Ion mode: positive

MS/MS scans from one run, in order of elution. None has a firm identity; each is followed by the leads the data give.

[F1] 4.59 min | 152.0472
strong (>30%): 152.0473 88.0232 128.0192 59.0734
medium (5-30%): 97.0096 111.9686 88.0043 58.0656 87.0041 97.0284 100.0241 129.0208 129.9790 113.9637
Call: Ion formula probably C6H11KNO+. This ion alone may not settle the call. Some main peaks are unassigned, so the spectrum may be mixed.

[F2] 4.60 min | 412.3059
strong (>30%): 341.2480 [C23H33O2+ (loss of H9NO3)]
medium (5-30%): 359.2589 [C23H35O3+ (loss of 2 H2O + NH3)] 342.2524 323.2369 [C23H31O+ (loss of H11NO4)] 213.1634 [C16H21+ (loss of C7H21NO5)]
weak (<5%): 360.2627 213.1282 250.9384 281.2259 159.1173 309.1992
Call: [M+NH4]+ of C23H38O5; best candidate, uncertain: Norcholic acid, CC(CC(=O)O)C1CCC2C3C(O)CC4CC(O)CCC4(C)C3CC(O)C12C.
Possible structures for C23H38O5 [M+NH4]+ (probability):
  Norcholic acid, CC(CC(=O)O)C1CCC2C3C(O)CC4CC(O)CCC4(C)C3CC(O)C12C: 51%
  CC(CCC(=O)O)C1CCC2C1C(O)CC1C2C(O)CC2CC(O)CCC21C: 8%
  CC(CCC(=O)O)C1CCC2C3C(O)CC4CC(O)CCC4C3CC(O)C12C: 5%
  Noravicholic acid, CC(CC(=O)O)C1C(O)CC2C3C(O)CC4CC(O)CCC4(C)C3CCC21C: 4%
  CC(CCC(=O)O)C1C(O)CC2C1CCC1C2C(O)CC2CC(O)CCC21C: 4%
  not listed: 28%

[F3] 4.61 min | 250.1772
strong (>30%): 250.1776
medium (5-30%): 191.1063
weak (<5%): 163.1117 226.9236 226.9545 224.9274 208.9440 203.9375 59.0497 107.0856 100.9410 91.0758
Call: The ion is C13H25NNaO2+. This ion alone may not settle the call.

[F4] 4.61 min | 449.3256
strong (>30%): 395.2955 [C27H39O2+ (loss of 3 H2O)] 377.2845 [C27H37O+ (loss of H8O4)] 109.1013 [C8H13+]
medium (5-30%): 413.3071 81.0700 [C6H9+] 173.1327 [C13H17+] 171.1174 [C13H15+] 145.1010 [C11H13+] 209.1336 183.1170 [C14H15+] 97.0648 [C6H9O+] 267.1751 159.1178 [C12H15+] 143.0858 [C11H11+]
Call: C27H45O5+; most likely C27H44O5 as [M+H]+. No structure assigned.
Possible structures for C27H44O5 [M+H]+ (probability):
  CC(CCC(O)C(C)(C)O)C1CCC2C3C(O)CC4=CC(=O)CCC4(C)C3CC(O)C12C: 45%
  CC(CCCC(C)(O)CO)C1CCC2C3C(O)CC4=CC(=O)CCC4(C)C3CC(O)C12C (in silico): 9%
  not listed: 46%

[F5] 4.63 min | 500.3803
strong (>30%): 59.0496 [C3H7O+] 117.0912 [C6H13O2+]
medium (5-30%): 175.1331 [C9H19O3+] 233.1752 [C12H25O4+]
weak (<5%): 57.0340
Call: [M+NH4]+ of C24H50O9; best candidate, uncertain: PPG (8), CC(O)COC(C)COC(C)COC(C)COC(C)COC(C)COC(C)COC(C)CO. Likely class: Organooxygen compounds.
Possible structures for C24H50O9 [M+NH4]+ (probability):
  PPG (8), CC(O)COC(C)COC(C)COC(C)COC(C)COC(C)COC(C)COC(C)CO: 59%
  CC(O)COC(C)COC(C)COC(C)COCC(C)OCC(C)OCC(C)OCC(C)O: 6%
  not listed: 35%

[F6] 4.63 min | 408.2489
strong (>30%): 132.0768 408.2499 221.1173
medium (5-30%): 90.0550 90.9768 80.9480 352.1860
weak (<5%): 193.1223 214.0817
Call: Ranked ion formulas (unconfirmed): C21H34N3O5+ (72% of fragment height). The first would be C21H33N3O5 as [M+H]+. Assuming C21H34N3O5+: assigned ions: 352.1860 C17H26N3O5+, 221.1173 C13H17O3+, 193.1223 C12H17O2+, 132.0768 C4H10N3O2+, 90.0550 C3H8NO2+. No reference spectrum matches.

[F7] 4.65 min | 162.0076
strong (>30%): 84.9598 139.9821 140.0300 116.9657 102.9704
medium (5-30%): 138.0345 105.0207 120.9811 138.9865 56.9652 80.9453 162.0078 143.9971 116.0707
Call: Reads as inorganic or metal-containing ion.

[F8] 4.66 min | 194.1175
strong (>30%): 194.1176 [C11H16NO2+ precursor] 135.0440 [C8H7O2+ (loss of C3H9N)]
medium (5-30%): 58.0656 [C3H8N+ (loss of C8H8O2)]
weak (<5%): 107.0490 [C7H7O+ (loss of C4H9NO)] 89.0597 136.0476
Call: [M]+ of C11H16NO2; best candidate, uncertain: (4-carboxyphenyl)methyl-trimethylazanium, C[N+](C)(C)Cc1ccc(C(=O)O)cc1.
Possible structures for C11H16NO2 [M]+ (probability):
  (4-carboxyphenyl)methyl-trimethylazanium, C[N+](C)(C)Cc1ccc(C(=O)O)cc1: 58%
  (3-carboxyphenyl)methyl-trimethylazanium, C[N+](C)(C)Cc1cccc(C(=O)O)c1: 6%
  not listed: 36%

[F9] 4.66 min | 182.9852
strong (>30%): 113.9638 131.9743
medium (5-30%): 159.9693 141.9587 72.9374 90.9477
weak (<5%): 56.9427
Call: Reads as inorganic or metal-containing ion.

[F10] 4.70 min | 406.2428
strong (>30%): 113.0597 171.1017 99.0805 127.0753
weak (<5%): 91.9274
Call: Ranked ion formulas (unconfirmed): C19H36NO8+ (78% of fragment height). The first would be C19H32O8 as [M+NH4]+. Assuming C19H36NO8+: fragments: 171.1017 C9H15O3+, 127.0753 C7H11O2+, 113.0597 C6H9O2+, 99.0805 C6H11O+. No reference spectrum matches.

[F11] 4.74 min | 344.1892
strong (>30%): 163.1482 [C12H19+ (loss of C5H11NO4S)] 93.0699 [C7H9+] 88.0394 [C3H6NO2+] 107.0855 [C8H11+] 121.1013 [C9H13+] 81.0701 [C6H9+]
medium (5-30%): 79.0544 [C6H7+] 95.0854 [C7H11+] 67.0546 [C5H7+] 205.1588 [C14H21O+ (loss of C3H9NO3S)] 187.1485 [C14H19+ (loss of C3H11NO4S)] 344.1888 [C17H30NO4S+ precursor] 109.1014 [C8H13+] 123.1168 [C9H15+]
Call: C17H30NO4S+; most likely C17H29NO4S as [M+H]+. No structure assigned.

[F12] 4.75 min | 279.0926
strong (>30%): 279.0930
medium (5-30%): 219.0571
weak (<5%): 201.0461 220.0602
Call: Ion formula probably C18H16OP+.

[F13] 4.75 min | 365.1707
strong (>30%): 365.1693 [C14H31NaO7P+ precursor] 265.0808 [C8H19NaO6P+ (loss of C6H12O)] 146.9825 [C2H5NaO4P+]
medium (5-30%): 247.0719 206.9295 91.9290 164.9924 [C2H7NaO5P+] 295.8344 224.9390
weak (<5%): 358.1948 262.8192 78.0425 61.0041 50.0764
Call: [M+Na]+ of C14H31O7P; best candidate, uncertain: bis(2-butoxyethyl) 2-hydroxyethyl phosphate, CCCCOCCOP(=O)(OCCO)OCCOCCCC. A better scan would help confirm this.
Possible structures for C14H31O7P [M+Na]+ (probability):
  bis(2-butoxyethyl) 2-hydroxyethyl phosphate, CCCCOCCOP(=O)(OCCO)OCCOCCCC: 59%
  not listed: 41%

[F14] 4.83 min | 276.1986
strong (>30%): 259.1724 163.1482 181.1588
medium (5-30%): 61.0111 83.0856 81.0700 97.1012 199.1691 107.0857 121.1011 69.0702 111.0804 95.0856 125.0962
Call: Neutral losses: NH3 to 259.1724. Ranked ion formulas (unconfirmed): C14H30NO2S+ (97% of fragment height). The first would be C14H29NO2S as [M+H]+. Assuming C14H30NO2S+: fragments: 259.1724 C14H27O2S+, 199.1691 C12H23O2+, 181.1588 C12H21O+, 163.1482 C12H19+, 125.0962 C8H13O+, 121.1011 C9H13+, 111.0804 C7H11O+, 107.0857 C8H11+, 97.1012 C7H13+, 95.0856 C7H11+, 83.0856 C6H11+, 81.0700 C6H9+, 69.0702 C5H9+, 61.0111 C2H5S+. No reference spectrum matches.

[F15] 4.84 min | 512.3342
strong (>30%): 104.1070 [C5H14NO+] 184.0735 [C5H15NO4P+]
medium (5-30%): 512.3342 [C24H51NO8P+ precursor] 86.0967 [C5H12N+]
weak (<5%): 125.0002 [C2H6O4P+] 60.0812
Call: Tentatively the lipid LPC 16:0;O (C24H50NO8P, [M+H]+).

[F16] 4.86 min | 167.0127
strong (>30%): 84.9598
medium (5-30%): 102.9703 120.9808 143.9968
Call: Reads as inorganic or metal-containing ion.

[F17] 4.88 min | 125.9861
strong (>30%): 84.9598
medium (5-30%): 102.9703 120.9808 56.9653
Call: Likely calcium adduct ion: CaC3H4NO2+.

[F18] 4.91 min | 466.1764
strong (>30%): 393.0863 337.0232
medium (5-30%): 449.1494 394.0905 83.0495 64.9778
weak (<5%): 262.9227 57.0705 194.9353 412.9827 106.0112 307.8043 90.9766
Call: Neutral losses: NH3 to 449.1494. Ranked ion formulas (unconfirmed): C28H24N3O4+ (59% of fragment height). Assuming C28H24N3O4+: main product ions: 449.1494 C28H21N2O4+, 393.0863 C24H13N2O4+, 83.0495 C5H7O+, 57.0705 C4H9+. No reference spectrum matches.

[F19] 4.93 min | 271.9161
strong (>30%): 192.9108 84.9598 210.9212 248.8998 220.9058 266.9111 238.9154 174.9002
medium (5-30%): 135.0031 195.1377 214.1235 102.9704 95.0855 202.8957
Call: Reads as inorganic or metal-containing ion.

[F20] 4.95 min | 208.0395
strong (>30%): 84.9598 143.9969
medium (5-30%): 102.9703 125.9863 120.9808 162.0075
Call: Likely calcium adduct ion: CaC7H10N3O2+.

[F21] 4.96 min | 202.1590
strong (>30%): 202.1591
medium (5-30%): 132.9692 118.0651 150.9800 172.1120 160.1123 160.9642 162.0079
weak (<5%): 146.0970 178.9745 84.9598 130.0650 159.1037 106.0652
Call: C14H20N+; most likely C14H19N as [M+H]+. No structure assigned.

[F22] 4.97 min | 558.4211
strong (>30%): 59.0496 [C3H7O+] 117.0910 [C6H13O2+]
medium (5-30%): 175.1328 [C9H19O3+] 57.0340 [C3H5O+] 115.0754 [C6H11O2+] 233.1750 [C12H25O4+]
weak (<5%): 104.1068
Call: [M+NH4]+ of C27H56O10, probably PPG (9), CC(O)COC(C)COC(C)COC(C)COC(C)COC(C)COC(C)COC(C)COC(C)CO.
Possible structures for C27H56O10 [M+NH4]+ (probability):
  PPG (9), CC(O)COC(C)COC(C)COC(C)COC(C)COC(C)COC(C)COC(C)COC(C)CO: 77%
  not listed: 23%

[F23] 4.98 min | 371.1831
strong (>30%): 371.1827 [C20H28NaO5+ precursor] 353.1722 [C20H26NaO4+ (loss of H2O)]
medium (5-30%): 313.1414 [C17H22NaO4+ (loss of C3H6O)]
weak (<5%): 90.9768 105.0696 [C8H9+] 232.2297 92.8573 176.9494 113.0754 72.0016
Call: C20H28NaO5+; most likely C20H28O5 as [M+Na]+. No structure assigned.

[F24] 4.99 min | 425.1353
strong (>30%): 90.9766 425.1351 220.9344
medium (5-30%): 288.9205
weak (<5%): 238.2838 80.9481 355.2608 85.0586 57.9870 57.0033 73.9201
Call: Ion formula probably C22H26KO6+. This ion alone may not settle the call. Some main peaks are unassigned, so the spectrum may be mixed.

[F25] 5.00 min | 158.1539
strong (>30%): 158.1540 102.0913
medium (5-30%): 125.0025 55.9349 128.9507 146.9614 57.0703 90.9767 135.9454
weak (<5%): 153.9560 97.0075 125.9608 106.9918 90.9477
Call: C9H20NO+; most likely C9H19NO as [M+H]+. No structure assigned.

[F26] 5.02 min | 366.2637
strong (>30%): 85.0285 [C4H5O2+] 366.2642 [C21H36NO4+ precursor]
medium (5-30%): 60.0812 [C3H10N+] 90.9767 95.0855 [C7H11+] 121.1012 [C9H13+] 81.0700 [C6H9+] 93.0700 [C7H9+] 67.0545 [C5H7+] 187.1485 [C14H19+ (loss of C7H17NO4)]
weak (<5%): 107.0855 [C8H11+] 144.1023 [C7H14NO2+] 163.1481 [C12H19+] 157.0496 [C7H9O4+]
Call: Tentatively the lipid CAR 14:3 (C21H35NO4, [M+H]+).

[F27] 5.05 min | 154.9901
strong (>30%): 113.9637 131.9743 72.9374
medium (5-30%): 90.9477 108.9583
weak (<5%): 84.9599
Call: Reads as inorganic or metal-containing ion.

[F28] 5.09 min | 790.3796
strong (>30%): 105.0699 [C8H9+] 121.0648 [C8H9O+]
medium (5-30%): 387.1802 [C22H27O6+] 69.0338 [C4H5O+] 147.0652 [C6H11O4+] 267.1224 [C14H19O5+] 129.0546 [C6H9O3+]
weak (<5%): 106.0732 93.0698
Call: C44H56NO12+; most likely C22H26O6 as [2M+NH4]+. No structure assigned. This ion alone may not settle the call.

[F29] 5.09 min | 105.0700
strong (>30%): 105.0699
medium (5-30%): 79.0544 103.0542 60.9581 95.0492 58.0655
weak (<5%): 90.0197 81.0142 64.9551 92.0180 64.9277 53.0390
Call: The ion is C8H9+. A better scan would help confirm this.
